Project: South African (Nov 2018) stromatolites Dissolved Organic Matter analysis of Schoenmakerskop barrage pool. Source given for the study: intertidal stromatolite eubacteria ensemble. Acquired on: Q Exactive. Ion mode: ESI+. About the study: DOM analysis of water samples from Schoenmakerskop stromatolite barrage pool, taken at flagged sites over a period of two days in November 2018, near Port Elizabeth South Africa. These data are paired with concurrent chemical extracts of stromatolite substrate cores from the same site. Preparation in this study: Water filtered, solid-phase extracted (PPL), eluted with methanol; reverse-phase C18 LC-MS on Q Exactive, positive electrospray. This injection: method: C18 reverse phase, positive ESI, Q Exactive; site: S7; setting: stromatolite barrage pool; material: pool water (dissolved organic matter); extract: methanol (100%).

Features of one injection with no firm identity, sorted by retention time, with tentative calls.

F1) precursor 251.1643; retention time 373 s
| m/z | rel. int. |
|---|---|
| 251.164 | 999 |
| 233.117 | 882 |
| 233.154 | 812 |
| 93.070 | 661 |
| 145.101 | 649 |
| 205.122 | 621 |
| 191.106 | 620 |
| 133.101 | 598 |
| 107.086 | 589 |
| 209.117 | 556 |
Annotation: C15H23O3+; most likely C15H22O3 as [M+H]+. No structure assigned.
Annotated peaks: 93.070 C7H9+; 107.086 C8H11+; 191.106 C12H15O2+ (C3H8O lost); 205.122 C13H17O2+ (C2H6O lost); 209.117 C12H17O3+ (C3H6 lost); 233.154 C15H21O2+ (H2O lost); 251.164 C15H23O3+ (precursor)

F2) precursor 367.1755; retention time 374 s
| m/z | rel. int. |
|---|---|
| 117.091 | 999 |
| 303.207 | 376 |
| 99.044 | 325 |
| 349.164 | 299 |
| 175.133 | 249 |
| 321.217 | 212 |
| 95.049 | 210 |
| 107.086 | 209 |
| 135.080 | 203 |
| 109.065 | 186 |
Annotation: C19H27O7+; most likely C19H26O7 as [M+H]+. No structure assigned.
Annotated peaks: 95.049 C6H7O+; 99.044 C5H7O2+; 107.086 C8H11+; 109.065 C7H9O+; 117.091 C6H13O2+; 135.080 C9H11O+; 175.133 C9H19O3+; 349.164 C19H25O6+ (H2O lost)

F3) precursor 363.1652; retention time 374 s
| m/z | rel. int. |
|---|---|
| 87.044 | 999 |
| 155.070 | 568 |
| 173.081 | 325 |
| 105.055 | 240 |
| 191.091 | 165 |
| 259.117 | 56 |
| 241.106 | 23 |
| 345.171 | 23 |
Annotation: [M+H]+ of C16H26O9; best candidate, uncertain: CC(O)CC(=O)OC(C)CC(=O)OC(C)CC(=O)OC(C)CC(=O)O. Class: Carboxylic acids and derivatives.
Structure candidates for C16H26O9 [M+H]+, most likely first: CC(O)CC(=O)OC(C)CC(=O)OC(C)CC(=O)OC(C)CC(=O)O: 64%; other: 36%
Annotated peaks: 87.044 C4H7O2+; 105.055 C4H9O3+; 155.070 C8H11O3+; 173.081 C8H13O4+; 191.091 C8H15O5+; 259.117 C12H19O6+

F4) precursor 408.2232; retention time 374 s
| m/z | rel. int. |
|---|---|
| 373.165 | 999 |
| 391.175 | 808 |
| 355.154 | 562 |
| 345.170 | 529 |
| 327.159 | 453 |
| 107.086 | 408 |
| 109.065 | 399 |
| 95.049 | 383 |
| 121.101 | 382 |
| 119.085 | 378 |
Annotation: The ion is C18H34NO9+. This scan alone may not settle the call.
Annotated peaks: 95.049 C6H7O+; 107.086 C8H11+; 109.065 C7H9O+; 119.085 C9H11+

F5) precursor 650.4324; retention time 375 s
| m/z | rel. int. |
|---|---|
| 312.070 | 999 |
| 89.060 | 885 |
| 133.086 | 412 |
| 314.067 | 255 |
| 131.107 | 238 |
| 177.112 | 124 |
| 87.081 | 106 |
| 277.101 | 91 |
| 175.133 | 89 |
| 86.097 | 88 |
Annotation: Tentative composition C29H64NO14+. This scan alone may not settle the call.
Structure candidates for C29H60O14 [M+NH4]+, most likely first: CCCOCCOCCOCCOCCOCCOCCOCCOCCOCCOCCOCCOCCOCCO (in silico): 6%; CC(C)OCCOCCOCCOCCOCCOCCOCCOCCOCCOCCOCCOCCOCCO (in silico): 4%; other: 90%
Annotated peaks: 87.081 C5H11O+; 89.060 C4H9O2+; 131.107 C7H15O2+; 175.133 C9H19O3+; 177.112 C8H17O4+

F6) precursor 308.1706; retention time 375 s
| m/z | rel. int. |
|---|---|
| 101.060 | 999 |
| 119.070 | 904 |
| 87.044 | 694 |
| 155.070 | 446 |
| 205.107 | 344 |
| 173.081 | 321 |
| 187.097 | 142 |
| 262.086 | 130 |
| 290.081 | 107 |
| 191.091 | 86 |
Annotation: [M+NH4]+ of C13H22O7; best candidate, uncertain: COC(=O)CC(C)OC(=O)CC(C)OC(=O)CC(C)O. Class: Carboxylic acids and derivatives.
Structure candidates for C13H22O7 [M+NH4]+, most likely first: COC(=O)CC(C)OC(=O)CC(C)OC(=O)CC(C)O: 51%; other: 49%
Annotated peaks: 87.044 C4H7O2+; 101.060 C5H9O2+; 119.070 C5H11O3+; 155.070 C8H11O3+; 173.081 C8H13O4+; 187.097 C9H15O4+; 191.091 C8H15O5+; 205.107 C9H17O5+

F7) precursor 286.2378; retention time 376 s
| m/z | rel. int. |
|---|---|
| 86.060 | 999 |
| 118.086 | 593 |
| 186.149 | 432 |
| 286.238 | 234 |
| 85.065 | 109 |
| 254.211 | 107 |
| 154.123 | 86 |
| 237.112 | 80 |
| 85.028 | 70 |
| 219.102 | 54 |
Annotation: C16H32NO3+; most likely C16H31NO3 as [M+H]+. No structure assigned.
Annotated peaks: 85.028 C4H5O2+; 85.065 C5H9O+; 86.060 C4H8NO+; 118.086 C5H12NO2+; 154.123 C9H16NO+; 186.149 C10H20NO2+; 254.211 C15H28NO2+ (CH4O lost); 286.238 C16H32NO3+ (precursor)

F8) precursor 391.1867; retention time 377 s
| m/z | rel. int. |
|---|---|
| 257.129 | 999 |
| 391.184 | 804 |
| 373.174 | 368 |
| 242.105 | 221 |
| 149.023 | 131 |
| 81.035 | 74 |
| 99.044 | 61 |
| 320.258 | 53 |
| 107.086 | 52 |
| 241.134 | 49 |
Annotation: By mass alone: 107.086 C8H11+, 99.044 C5H7O2+. No confident formula. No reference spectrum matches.

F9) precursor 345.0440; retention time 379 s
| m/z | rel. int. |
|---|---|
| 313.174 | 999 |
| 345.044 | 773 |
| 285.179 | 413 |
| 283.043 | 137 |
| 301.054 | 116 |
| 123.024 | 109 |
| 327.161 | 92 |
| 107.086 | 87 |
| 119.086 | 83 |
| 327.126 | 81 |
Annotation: Tentative composition C17H11ClFN2O3+. This scan alone may not settle the call.

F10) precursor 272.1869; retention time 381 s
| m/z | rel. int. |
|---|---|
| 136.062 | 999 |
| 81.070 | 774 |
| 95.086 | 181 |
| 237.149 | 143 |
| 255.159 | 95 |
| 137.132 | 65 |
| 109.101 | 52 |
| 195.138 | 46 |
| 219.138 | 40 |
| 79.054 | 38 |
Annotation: Tentative composition C15H22N5+.
Annotated peaks: 81.070 C6H9+; 95.086 C7H11+; 109.101 C8H13+; 136.062 C5H6N5+; 137.132 C10H17+

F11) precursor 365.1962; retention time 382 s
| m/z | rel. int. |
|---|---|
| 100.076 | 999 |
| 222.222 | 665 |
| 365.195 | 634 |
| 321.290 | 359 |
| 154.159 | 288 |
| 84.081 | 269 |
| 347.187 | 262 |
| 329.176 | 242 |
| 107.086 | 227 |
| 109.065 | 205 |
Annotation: Neutral losses: 2 H2O to 329.176. By mass alone: 154.159 C10H20N+, 109.065 C7H9O+, 107.086 C8H11+, 100.076 C5H10NO+, 84.081 C5H10N+. No confident formula. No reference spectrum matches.

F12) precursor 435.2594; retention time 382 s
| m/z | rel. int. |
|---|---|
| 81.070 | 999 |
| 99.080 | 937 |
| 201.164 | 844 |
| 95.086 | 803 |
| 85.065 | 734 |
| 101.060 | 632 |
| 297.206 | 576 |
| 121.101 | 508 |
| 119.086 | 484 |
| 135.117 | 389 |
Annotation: By mass alone: 135.117 C10H15+, 119.086 C9H11+, 101.060 C5H9O2+, 99.080 C6H11O+, 95.086 C7H11+, 85.065 C5H9O+, 81.070 C6H9+. No confident formula. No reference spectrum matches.

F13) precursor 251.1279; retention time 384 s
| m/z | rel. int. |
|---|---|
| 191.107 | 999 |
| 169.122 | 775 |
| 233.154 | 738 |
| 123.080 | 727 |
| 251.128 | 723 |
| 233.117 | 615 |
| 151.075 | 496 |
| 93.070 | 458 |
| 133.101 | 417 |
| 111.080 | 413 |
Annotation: C14H19O4+; most likely C14H18O4 as [M+H]+. No structure assigned.
Annotated peaks: 93.070 C7H9+; 111.080 C7H11O+; 151.075 C9H11O2+; 169.122 C10H17O2+ (C4H2O2 lost); 191.107 C12H15O2+ (C2H4O2 lost); 233.117 C14H17O3+ (H2O lost); 251.128 C14H19O4+ (precursor)

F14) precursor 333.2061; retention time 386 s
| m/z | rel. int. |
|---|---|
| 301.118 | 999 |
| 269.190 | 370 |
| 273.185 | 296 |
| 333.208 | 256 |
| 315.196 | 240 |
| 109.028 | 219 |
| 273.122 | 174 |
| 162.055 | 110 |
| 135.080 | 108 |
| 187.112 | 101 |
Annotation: C20H29O4+; most likely C20H28O4 as [M+H]+. No structure assigned.
Annotated peaks: 109.028 C6H5O2+; 135.080 C9H11O+; 187.112 C13H15O+; 269.190 C19H25O+ (CH2O2 + H2O lost); 273.185 C18H25O2+ (C2H4O2 lost); 315.196 C20H27O3+ (H2O lost); 333.208 C20H29O4+ (precursor)

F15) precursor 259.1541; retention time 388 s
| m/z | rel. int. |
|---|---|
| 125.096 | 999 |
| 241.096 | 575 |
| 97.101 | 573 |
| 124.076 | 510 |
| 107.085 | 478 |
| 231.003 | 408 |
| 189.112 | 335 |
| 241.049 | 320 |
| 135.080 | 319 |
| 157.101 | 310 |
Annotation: Tentative composition C13H23O5+.
Annotated peaks: 97.101 C7H13+; 107.085 C8H11+; 125.096 C8H13O+; 135.080 C9H11O+; 157.101 C12H13+; 189.112 C9H17O4+ (C4H6O lost)

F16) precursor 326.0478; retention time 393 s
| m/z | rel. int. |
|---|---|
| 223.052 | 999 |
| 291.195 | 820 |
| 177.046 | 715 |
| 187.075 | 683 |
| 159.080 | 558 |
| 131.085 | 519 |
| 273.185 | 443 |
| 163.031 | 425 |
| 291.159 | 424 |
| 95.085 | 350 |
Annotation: By mass alone: 95.085 C7H11+. No confident formula. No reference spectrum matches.

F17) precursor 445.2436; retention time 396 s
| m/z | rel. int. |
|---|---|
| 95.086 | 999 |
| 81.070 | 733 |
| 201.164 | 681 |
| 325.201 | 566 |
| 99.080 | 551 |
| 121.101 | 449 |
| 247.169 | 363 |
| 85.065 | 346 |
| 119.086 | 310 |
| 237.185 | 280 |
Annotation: C22H37O9+; most likely C22H36O9 as [M+H]+. No structure assigned.
Annotated peaks: 81.070 C6H9+; 85.065 C5H9O+; 95.086 C7H11+; 99.080 C6H11O+; 119.086 C9H11+; 201.164 C15H21+; 237.185 C15H25O2+; 247.169 C16H23O2+; 325.201 C18H29O5+

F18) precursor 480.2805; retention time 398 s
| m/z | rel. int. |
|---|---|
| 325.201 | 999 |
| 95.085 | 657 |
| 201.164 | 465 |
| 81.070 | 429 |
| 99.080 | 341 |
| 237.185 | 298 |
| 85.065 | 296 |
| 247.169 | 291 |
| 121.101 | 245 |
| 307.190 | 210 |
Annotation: C22H42NO10+; most likely C22H38O10 as [M+NH4]+. No structure assigned.
Annotated peaks: 81.070 C6H9+; 85.065 C5H9O+; 95.085 C7H11+; 99.080 C6H11O+; 201.164 C15H21+; 237.185 C15H25O2+; 247.169 C16H23O2+

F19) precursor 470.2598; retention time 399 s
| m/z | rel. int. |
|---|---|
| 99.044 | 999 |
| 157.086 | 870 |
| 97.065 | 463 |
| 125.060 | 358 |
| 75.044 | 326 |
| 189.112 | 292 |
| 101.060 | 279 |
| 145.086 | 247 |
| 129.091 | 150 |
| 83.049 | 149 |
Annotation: C20H40NO11+; most likely C20H36O11 as [M+NH4]+. No structure assigned.
Structure candidates for C20H36O11 [M+NH4]+, most likely first: COC1OC(C)C(OC)C(C)(OC2OC(CO)C(OC)C(OC)C2OC(C)=O)C1OC: 10%; other: 90%
Annotated peaks: 75.044 C3H7O2+; 83.049 C5H7O+; 97.065 C6H9O+; 99.044 C5H7O2+; 101.060 C5H9O2+; 125.060 C7H9O2+; 129.091 C7H13O2+; 157.086 C8H13O3+; 189.112 C9H17O4+

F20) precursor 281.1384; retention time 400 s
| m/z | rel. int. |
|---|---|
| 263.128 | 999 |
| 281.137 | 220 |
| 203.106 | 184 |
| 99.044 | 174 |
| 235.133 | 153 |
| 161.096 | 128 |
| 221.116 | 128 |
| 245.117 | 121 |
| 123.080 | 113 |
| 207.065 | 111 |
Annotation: Tentatively CC1C(=O)OC2C1CCC1(C)C(=O)C(=O)C(O)C(C)C21 or a related isomer (C15H20O5, [M+H]+).
Structure candidates for C15H20O5 [M+H]+, most likely first: CC1C(=O)OC2C1CCC1(C)C(=O)C(=O)C(O)C(C)C21: 27%; hirsutinolide, CC1CCC2=C(CO)C(=O)OC2=CC2(C)CCC1(O)O2: 4%; other: 69%
Annotated peaks: 99.044 C5H7O2+; 161.096 C11H13O+; 203.106 C13H15O2+ (C2H6O3 lost); 207.065 C11H11O4+ (C4H10O lost); 235.133 C14H19O3+ (CH2O2 lost); 245.117 C15H17O3+ (2 H2O lost); 263.128 C15H19O4+ (H2O lost); 281.137 C15H21O5+ (precursor)

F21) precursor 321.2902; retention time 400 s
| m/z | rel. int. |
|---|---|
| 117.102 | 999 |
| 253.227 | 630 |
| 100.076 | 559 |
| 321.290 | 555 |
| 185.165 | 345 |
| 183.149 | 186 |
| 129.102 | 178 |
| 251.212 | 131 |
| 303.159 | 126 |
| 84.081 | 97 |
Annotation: Tentative composition C20H37N2O+.
Annotated peaks: 84.081 C5H10N+; 100.076 C5H10NO+; 117.102 C5H13N2O+; 129.102 C6H13N2O+; 183.149 C10H19N2O+; 185.165 C10H21N2O+; 251.212 C15H27N2O+ (C5H10 lost); 253.227 C15H29N2O+ (C5H8 lost); 321.290 C20H37N2O+ (precursor)

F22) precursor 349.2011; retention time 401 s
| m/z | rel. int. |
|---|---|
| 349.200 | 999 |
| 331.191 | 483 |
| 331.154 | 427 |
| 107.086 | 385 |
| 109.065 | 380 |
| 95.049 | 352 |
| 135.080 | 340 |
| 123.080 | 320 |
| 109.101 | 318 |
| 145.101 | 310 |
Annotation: C20H29O5+; most likely C20H28O5 as [M+H]+. No structure assigned.
Annotated peaks: 95.049 C6H7O+; 107.086 C8H11+; 109.065 C7H9O+; 109.101 C8H13+; 135.080 C9H11O+; 331.191 C20H27O4+ (H2O lost); 349.200 C20H29O5+ (precursor)

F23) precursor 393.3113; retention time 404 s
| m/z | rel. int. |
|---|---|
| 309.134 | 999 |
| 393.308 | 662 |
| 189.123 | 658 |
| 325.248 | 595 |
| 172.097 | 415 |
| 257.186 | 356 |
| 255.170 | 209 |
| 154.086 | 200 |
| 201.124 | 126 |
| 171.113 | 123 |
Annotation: C23H41N2O3+; most likely C23H40N2O3 as [M+H]+. No structure assigned. This scan alone may not settle the call.
Annotated peaks: 154.086 C8H12NO2+; 171.113 C8H15N2O2+; 172.097 C8H14NO3+; 189.123 C8H17N2O3+; 201.124 C9H17N2O3+; 255.170 C13H23N2O3+; 257.186 C13H25N2O3+; 325.248 C18H33N2O3+ (C5H8 lost); 393.308 C23H41N2O3+ (precursor)

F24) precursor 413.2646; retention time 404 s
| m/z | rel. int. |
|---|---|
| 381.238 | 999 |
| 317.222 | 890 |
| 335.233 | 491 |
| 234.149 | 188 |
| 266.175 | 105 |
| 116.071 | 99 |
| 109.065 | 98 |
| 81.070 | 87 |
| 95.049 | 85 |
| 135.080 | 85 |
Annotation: Neutral losses: CH4O to 381.238. Candidate ion formulas, none certain: C21H37N2O6+ 0.81. The first would be C21H36N2O6 as [M+H]+. Under C21H37N2O6+: assigned ions: 381.238 C20H33N2O5+, 335.233 C19H31N2O3+, 317.222 C19H29N2O2+, 266.175 C15H24NO3+, 234.149 C14H20NO2+, 135.080 C9H11O+, 116.071 C5H10NO2+, 109.065 C7H9O+, 95.049 C6H7O+, 81.070 C6H9+. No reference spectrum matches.

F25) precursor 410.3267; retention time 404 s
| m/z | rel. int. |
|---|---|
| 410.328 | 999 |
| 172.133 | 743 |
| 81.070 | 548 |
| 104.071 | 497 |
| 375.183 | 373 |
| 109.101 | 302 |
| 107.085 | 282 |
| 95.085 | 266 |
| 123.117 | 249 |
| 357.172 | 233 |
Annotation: Tentative composition C24H44NO4+.
Annotated peaks: 81.070 C6H9+; 95.085 C7H11+; 104.071 C4H10NO2+; 107.085 C8H11+; 109.101 C8H13+; 123.117 C9H15+; 172.133 C9H18NO2+; 410.328 C24H44NO4+ (precursor)

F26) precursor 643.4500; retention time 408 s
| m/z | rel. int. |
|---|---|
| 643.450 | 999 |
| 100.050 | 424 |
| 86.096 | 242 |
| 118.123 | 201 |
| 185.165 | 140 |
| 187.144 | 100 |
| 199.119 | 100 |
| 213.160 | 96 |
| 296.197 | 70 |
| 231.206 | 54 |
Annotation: By mass alone: 118.123 C6H16NO+, 100.050 C3H6N3O+, 86.096 C5H12N+. No confident formula. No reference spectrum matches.

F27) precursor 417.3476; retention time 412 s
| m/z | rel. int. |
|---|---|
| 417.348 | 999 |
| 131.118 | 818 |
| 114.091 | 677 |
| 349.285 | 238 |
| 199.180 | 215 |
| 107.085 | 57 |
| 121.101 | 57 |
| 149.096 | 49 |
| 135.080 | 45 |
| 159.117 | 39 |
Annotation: Tentative composition C26H45N2O2+.
Annotated peaks: 107.085 C8H11+; 114.091 C6H12NO+; 131.118 C6H15N2O+; 135.080 C9H11O+; 149.096 C10H13O+; 159.117 C12H15+; 199.180 C11H23N2O+; 349.285 C21H37N2O2+ (C5H8 lost); 417.348 C26H45N2O2+ (precursor)

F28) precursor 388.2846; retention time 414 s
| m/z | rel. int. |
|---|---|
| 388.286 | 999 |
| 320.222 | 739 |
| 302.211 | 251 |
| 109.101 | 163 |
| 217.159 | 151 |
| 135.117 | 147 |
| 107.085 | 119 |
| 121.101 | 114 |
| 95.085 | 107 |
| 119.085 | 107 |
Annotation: Tentative composition C24H38NO3+. The call may need more than this one scan.
Annotated peaks: 95.085 C7H11+; 107.085 C8H11+; 109.101 C8H13+; 119.085 C9H11+; 135.117 C10H15+; 217.159 C15H21O+; 302.211 C19H28NO2+ (C5H10O lost); 320.222 C19H30NO3+ (C5H8 lost); 388.286 C24H38NO3+ (precursor)

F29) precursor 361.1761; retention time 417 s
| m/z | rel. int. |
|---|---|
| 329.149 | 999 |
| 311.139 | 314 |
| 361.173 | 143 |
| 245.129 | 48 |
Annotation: C19H25N2O5+; most likely C19H24N2O5 as [M+H]+. No structure assigned.
Annotated peaks: 245.129 C14H17N2O2+; 311.139 C18H19N2O3+ (CH6O2 lost); 329.149 C18H21N2O4+ (CH4O lost); 361.173 C19H25N2O5+ (precursor)

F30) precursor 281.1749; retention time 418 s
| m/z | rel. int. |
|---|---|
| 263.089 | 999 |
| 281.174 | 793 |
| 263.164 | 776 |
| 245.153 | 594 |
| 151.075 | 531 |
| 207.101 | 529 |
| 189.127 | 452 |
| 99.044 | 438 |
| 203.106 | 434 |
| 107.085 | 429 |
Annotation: The ion is C16H25O4+.
Annotated peaks: 99.044 C5H7O2+; 107.085 C8H11+; 151.075 C9H11O2+; 189.127 C13H17O+ (C3H8O3 lost); 203.106 C13H15O2+ (C3H10O2 lost); 207.101 C12H15O3+ (C4H10O lost); 245.153 C16H21O2+ (2 H2O lost); 263.164 C16H23O3+ (H2O lost); 281.174 C16H25O4+ (precursor)

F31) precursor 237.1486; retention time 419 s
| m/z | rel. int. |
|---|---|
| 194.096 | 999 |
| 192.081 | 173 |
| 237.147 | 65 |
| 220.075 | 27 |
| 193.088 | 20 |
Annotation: The ion is C14H21O3+. This scan alone may not settle the call. Much of the strong signal is not assigned to this ion.

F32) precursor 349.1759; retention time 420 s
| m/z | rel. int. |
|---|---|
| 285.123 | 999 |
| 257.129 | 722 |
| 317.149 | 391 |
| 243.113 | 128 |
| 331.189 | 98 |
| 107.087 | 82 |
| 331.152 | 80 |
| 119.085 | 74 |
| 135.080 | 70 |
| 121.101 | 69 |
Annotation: C18H25N2O5+; most likely C18H24N2O5 as [M+H]+. No structure assigned.
Annotated peaks: 119.085 C9H11+; 135.080 C9H11O+; 243.113 C14H15N2O2+; 257.129 C15H17N2O2+ (C3H8O3 lost); 285.123 C16H17N2O3+ (C2H8O2 lost); 317.149 C17H21N2O4+ (CH4O lost)

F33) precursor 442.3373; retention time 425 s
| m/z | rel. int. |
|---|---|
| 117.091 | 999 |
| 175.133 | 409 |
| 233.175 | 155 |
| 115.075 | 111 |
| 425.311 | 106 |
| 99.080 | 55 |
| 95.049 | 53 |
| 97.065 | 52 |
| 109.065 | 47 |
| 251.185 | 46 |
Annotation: Likely PPG (7), CC(O)COC(C)COC(C)COC(C)COC(C)COC(C)COC(C)CO or a close isomer (C21H44O8, [M+NH4]+). Class: Organooxygen compounds.
Structure candidates for C21H44O8 [M+NH4]+, most likely first: PPG (7), CC(O)COC(C)COC(C)COC(C)COC(C)COC(C)COC(C)CO: 43%; OCCCOCCCOCCCOCCCOCCCOCCCOCCCO: 10%; CC(O)COCC(C)OCC(C)OCC(C)OCC(C)OCC(C)OCC(C)O: 7%; other: 40%
Annotated peaks: 95.049 C6H7O+; 97.065 C6H9O+; 99.080 C6H11O+; 109.065 C7H9O+; 115.075 C6H11O2+; 117.091 C6H13O2+; 175.133 C9H19O3+; 233.175 C12H25O4+; 251.185 C12H27O5+; 425.311 C21H45O8+ (NH3 lost)

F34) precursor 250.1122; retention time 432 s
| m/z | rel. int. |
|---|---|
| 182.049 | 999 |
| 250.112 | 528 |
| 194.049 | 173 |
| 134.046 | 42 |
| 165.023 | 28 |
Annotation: [M+H]+ of C11H15N5S; best candidate, uncertain: N-(3-methylbut-2-enyl)-2-methylsulfanyl-7H-purin-6-amine, CSc1nc(NCC=C(C)C)c2[nH]cnc2n1.
Structure candidates for C11H15N5S [M+H]+, most likely first: N-(3-methylbut-2-enyl)-2-methylsulfanyl-7H-purin-6-amine, CSc1nc(NCC=C(C)C)c2[nH]cnc2n1: 61%; other: 39%
Annotated peaks: 134.046 C5H4N5+; 182.049 C6H8N5S+ (C5H8 lost); 194.049 C7H8N5S+ (C4H8 lost); 250.112 C11H16N5S+ (precursor)
